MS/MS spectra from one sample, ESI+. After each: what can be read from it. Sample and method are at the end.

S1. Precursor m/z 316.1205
85.0285,17 C4H5O2+
87.0442,5 C4H7O2+
101.0056,38 C4H5OS+
101.0420,2
102.0916,2
113.0599,3
116.0165,11 C4H6NOS+
119.0161,2
144.0115,23 C5H6NO2S+
155.1067,100 C9H15O2+
187.0774,17
230.0847,2
254.1573,2
316.1212,62 C14H22NO5S+ precursor
Annotation: Best ion formula, uncertain: C14H22NO5S+. This scan alone may not settle the call. Elutes at 2.9 min.

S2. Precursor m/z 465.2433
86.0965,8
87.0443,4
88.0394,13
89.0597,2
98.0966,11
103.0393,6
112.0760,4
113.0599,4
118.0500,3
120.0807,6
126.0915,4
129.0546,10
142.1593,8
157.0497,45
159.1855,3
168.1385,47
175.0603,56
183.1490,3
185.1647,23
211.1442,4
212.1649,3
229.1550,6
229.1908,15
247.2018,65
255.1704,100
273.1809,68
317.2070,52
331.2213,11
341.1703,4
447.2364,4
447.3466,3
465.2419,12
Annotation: Ranked ion formulas (unconfirmed): C20H37N2O10+ (94% of fragment height). Assuming C20H37N2O10+: fragment formulas: 317.2070 C15H29N2O5+, 273.1809 C13H25N2O4+, 255.1704 C13H23N2O3+, 247.2018 C12H27N2O3+, 229.1908 C12H25N2O2+, 229.1550 C11H21N2O3+, 185.1647 C10H21N2O+, 175.0603 C7H11O5+, 168.1385 C10H18NO+, 157.0497 C7H9O4+, 142.1593 C9H20N+, 129.0546 C6H9O3+, 120.0807 C8H10N+, 103.0393 C4H7O3+, 98.0966 C6H12N+, 88.0394 C3H6NO2+, 86.0965 C5H12N+. Elutes at 2.9 min.

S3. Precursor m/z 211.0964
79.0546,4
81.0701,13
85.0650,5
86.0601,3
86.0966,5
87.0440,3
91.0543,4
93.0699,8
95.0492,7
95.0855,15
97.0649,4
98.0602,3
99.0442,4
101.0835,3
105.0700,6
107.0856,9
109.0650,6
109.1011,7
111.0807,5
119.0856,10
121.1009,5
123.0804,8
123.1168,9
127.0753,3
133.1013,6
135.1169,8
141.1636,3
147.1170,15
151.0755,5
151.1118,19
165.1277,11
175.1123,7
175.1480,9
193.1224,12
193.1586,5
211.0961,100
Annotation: Precursor loses C2H4O2 to 151.0755, C5H8O4 to 79.0546. Small ions: 151.1118 C10H15O+, 135.1169 C10H15+, 133.1013 C10H13+, 127.0753 C7H11O2+, 123.1168 C9H15+, 123.0804 C8H11O+, 121.1009 C9H13+, 119.0856 C9H11+, 111.0807 C7H11O+, 109.1011 C8H13+, 109.0650 C7H9O+, 107.0856 C8H11+, 105.0700 C8H9+, 99.0442 C5H7O2+, 97.0649 C6H9O+, 95.0855 C7H11+, 95.0492 C6H7O+, 93.0699 C7H9+, 91.0543 C7H7+, 87.0440 C4H7O2+, 86.0601 C4H8NO+, 85.0650 C5H9O+, 81.0701 C6H9+, 79.0546 C6H7+. Commonly read as 91.0543 (benzyl or tropylium), though other structures fit. Elutes at 3.2 min.

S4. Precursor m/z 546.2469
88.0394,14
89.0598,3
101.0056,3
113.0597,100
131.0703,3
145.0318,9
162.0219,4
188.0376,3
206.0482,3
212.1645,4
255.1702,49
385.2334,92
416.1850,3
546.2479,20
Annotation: Ranked ion formulas (unconfirmed): C24H40N3O9S+ (100% of fragment height). Small ions: 113.0597 C6H9O2+, 88.0394 C3H6NO2+. Elutes at 3.6 min.

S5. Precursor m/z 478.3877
79.0544,1
81.0701,13 C6H9+
86.0966,1
95.0856,3 C7H11+
98.0965,7 C6H12N+
121.1011,1
123.1168,27 C9H15+
154.1590,5 C10H20N+
203.1272,1 C10H19O4+
356.2798,21 C20H38NO4+
478.3892,100 C29H52NO4+ precursor
Annotation: Best ion formula, uncertain: C29H52NO4+. Elutes at 2.9 min.

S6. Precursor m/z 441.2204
113.0597,2
268.1519,100 C12H23NNaO4+
339.1893,30 C15H28N2NaO5+
441.2201,44 C19H34N2NaO8+ precursor
Annotation: Likely formula C19H34N2O8 ([M+Na]+, ion C19H34N2NaO8+). Class: Carboxylic acids and derivatives. Elutes at 3.2 min.

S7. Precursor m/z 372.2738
81.0701,16 C6H9+
84.0448,5 C4H6NO+
85.0649,5 C5H9O+
86.0966,100 C5H12N+
88.0394,5 C3H6NO2+
88.0758,60 C4H10NO+
90.0551,5 C3H8NO2+
93.0702,4
95.0856,4
97.1011,3
102.0550,4
107.0857,9 C8H11+
109.1014,12 C8H13+
113.0599,16 C6H9O2+
123.1171,24 C9H15+
125.0960,5 C8H13O+
130.0499,22 C5H8NO3+
132.1019,34 C6H14NO2+
135.1169,5 C10H15+
140.1433,9 C9H18N+
143.1179,20
147.0763,19
155.1073,3
156.1019,36 C8H14NO2+
161.0920,31
168.1387,3
170.1538,19 C10H20NO+
171.1014,3
184.0966,5 C9H14NO3+
184.1338,16 C10H18NO2+
189.1239,17
198.1486,13 C11H20NO2+
241.1192,5
277.2162,11 C18H29O2+ (C2H9NO3 lost)
283.1664,16
293.1910,4
Annotation: Likely formula C20H37NO5 ([M+H]+, ion C20H38NO5+). Elutes at 3.1 min.
Structure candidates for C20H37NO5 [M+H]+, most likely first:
- 2-(pentadecanoylamino)pentanedioic acid, CCCCCCCCCCCCCCC(=O)NC(CCC(=O)O)C(=O)O (in silico) (13%)
- 2-(hexadecanoylamino)butanedioic acid, CCCCCCCCCCCCCCCC(=O)NC(CC(=O)O)C(=O)O (4%)
- CC(C)CC(NC(=O)CCCCCCCCCCCCC(=O)O)C(=O)O (in silico) (4%)
- something else (79%)

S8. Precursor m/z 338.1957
81.0701,2
85.0887,2
86.0966,3 C5H12N+
102.0917,3 C5H12NO+
112.0758,2
123.1170,2
124.1122,8 C8H14N+
130.0863,14 C6H12NO2+
131.0942,53
170.1175,7 C9H16NO2+
320.2219,1
338.1965,100 C18H28NO5+ precursor
Annotation: Best ion formula, uncertain: C18H28NO5+. This spectrum alone may not be enough to confirm it. Elutes at 3.3 min.

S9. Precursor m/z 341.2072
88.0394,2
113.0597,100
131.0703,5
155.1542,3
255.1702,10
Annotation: Ranked ion formulas (unconfirmed): C17H29N2O5+ (88% of fragment height). If right, neutral C17H28N2O5, [M+H]+. Assuming C17H29N2O5+: assigned ions: 255.1702 C13H23N2O3+, 131.0703 C6H11O3+, 113.0597 C6H9O2+. Elutes at 3.7 min.

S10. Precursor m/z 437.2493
86.0965,29 C5H12N+
88.0394,25 C3H6NO2+
89.0598,13 C4H9O2+
96.0392,5
98.0967,23 C6H12N+
101.0598,31 C5H9O2+
112.0757,9 C6H10NO+
113.0599,6 C6H9O2+
119.0704,39 C5H11O3+
120.0807,31 C8H10N+
147.0653,100 C6H11O4+
168.1382,74 C10H18NO+
185.1645,23 C10H21N2O+
212.1408,10
229.1917,8 C12H25N2O2+
255.1697,73 C13H23N2O3+
273.1810,79 C13H25N2O4+
303.2274,24 C15H31N2O4+
317.2068,63 C15H29N2O5+
356.1958,7
386.0499,11
Annotation: Likely formula C19H36N2O9 ([M+H]+, ion C19H37N2O9+). Class: Carboxylic acids and derivatives. Elutes at 2.9 min.

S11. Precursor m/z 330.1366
81.0701,4 C6H9+
83.0857,83 C6H11+
85.0285,30 C4H5O2+
87.0441,27 C4H7O2+
97.1013,3
101.0056,78 C4H5OS+
101.0962,17 C6H13O+
109.1013,9 C8H13+
113.0598,14 C6H9O2+
114.0630,7
115.0574,3
116.0164,16 C4H6NOS+
119.0161,12 C4H7O2S+
125.0960,3
126.1276,3
140.1430,3
142.1590,5 C9H20N+
144.0114,43 C5H6NO2S+
144.1383,90 C8H18NO+
147.0656,4
154.1227,2
155.1063,3
169.1222,5 C10H17O2+
187.1327,6 C10H19O3+
200.1469,2
201.0943,13 C10H17O2S+
277.2150,3
295.2263,13
312.2527,3
330.1362,100 C15H24NO5S+ precursor
Annotation: Best ion formula, uncertain: C15H24NO5S+. Elutes at 3.2 min.

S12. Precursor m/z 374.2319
84.0806,1
86.0965,2 C5H12N+
88.0758,1
90.0914,7 C4H12NO+
107.0491,2 C7H7O+
113.0596,1 C6H9O2+
120.0809,1
135.0805,18 C9H11O+
155.1068,1
178.1225,10 C11H16NO+
213.1232,1
333.0621,1
374.2328,100 C22H32NO4+ precursor
Annotation: Best ion formula, uncertain: C22H32NO4+. Elutes at 2.9 min.

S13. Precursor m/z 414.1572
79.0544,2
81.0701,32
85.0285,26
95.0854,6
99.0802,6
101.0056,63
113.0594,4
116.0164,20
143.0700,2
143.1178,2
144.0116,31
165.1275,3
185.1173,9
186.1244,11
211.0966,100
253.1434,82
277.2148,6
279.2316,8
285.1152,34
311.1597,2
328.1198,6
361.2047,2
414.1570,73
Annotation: Ranked ion formulas (unconfirmed): C19H28NO7S+ (89% of fragment height). Precursor loses C5H7NO3 to 285.1152. Small ions: 95.0854 C7H11+, 85.0285 C4H5O2+, 81.0701 C6H9+. Elutes at 3.6 min.

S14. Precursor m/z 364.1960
79.0544,25 C6H7+
107.0855,39 C8H11+
113.0597,100 C6H9O2+
155.1070,8 C9H15O2+
287.1482,4 C14H23O6+ (C2H7NO2 lost)
346.2096,2
Annotation: Likely formula C16H26O8 ([M+NH4]+, ion C16H30NO8+). Class: Carboxylic acids and derivatives. This scan alone may not settle the call. Elutes at 3.6 min.
Structure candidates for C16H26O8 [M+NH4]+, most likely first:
- 3,6,8-triacetyloxyoctyl acetate, CC(=O)OCCC(CCC(CCOC(C)=O)OC(C)=O)OC(C)=O (16%)
- [6-acetyloxy-2,5-bis(acetyloxymethyl)hexyl] acetate, CC(=O)OCC(CCC(COC(C)=O)COC(C)=O)COC(C)=O (6%)
- 2,7,8-triacetyloxyoctyl acetate, CC(=O)OCC(CCCCC(COC(C)=O)OC(C)=O)OC(C)=O (3%)
- (3,5,6-triacetyloxy-2-methylheptyl) acetate, CC(=O)OCC(C)C(CC(OC(C)=O)C(C)OC(C)=O)OC(C)=O (3%)
- something else (72%)

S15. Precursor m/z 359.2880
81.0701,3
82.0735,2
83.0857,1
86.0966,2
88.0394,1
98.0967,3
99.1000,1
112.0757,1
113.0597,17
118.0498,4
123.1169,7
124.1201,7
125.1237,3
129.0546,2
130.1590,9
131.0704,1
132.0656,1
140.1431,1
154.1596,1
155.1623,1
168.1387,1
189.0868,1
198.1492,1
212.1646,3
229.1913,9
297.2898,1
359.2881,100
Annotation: Small ions: 130.1590 C8H20N+, 129.0546 C6H9O3+, 123.1169 C9H15+, 118.0498 C4H8NO3+, 113.0597 C6H9O2+, 98.0967 C6H12N+, 86.0966 C5H12N+, 81.0701 C6H9+. Elutes at 3.0 min.

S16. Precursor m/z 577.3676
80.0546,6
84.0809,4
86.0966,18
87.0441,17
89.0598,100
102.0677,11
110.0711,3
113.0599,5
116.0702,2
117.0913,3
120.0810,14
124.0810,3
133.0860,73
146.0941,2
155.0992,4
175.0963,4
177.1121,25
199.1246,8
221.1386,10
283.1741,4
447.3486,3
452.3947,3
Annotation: Small ions: 133.0860 C6H13O3+, 120.0810 C8H10N+, 113.0599 C6H9O2+, 89.0598 C4H9O2+, 87.0441 C4H7O2+, 86.0966 C5H12N+. Commonly read as 133.0860 (polyethylene glycol unit), 89.0598 (polyethylene glycol unit), 86.0966 (leucine or isoleucine immonium), though other structures fit. Elutes at 2.9 min.

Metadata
Sample origin: Homo sapiens
MS platform: Q Exactive
Sample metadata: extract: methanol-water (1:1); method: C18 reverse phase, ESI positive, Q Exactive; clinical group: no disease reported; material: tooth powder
Data set: phase2 1000 teeth
Tags: Teeth, Stains
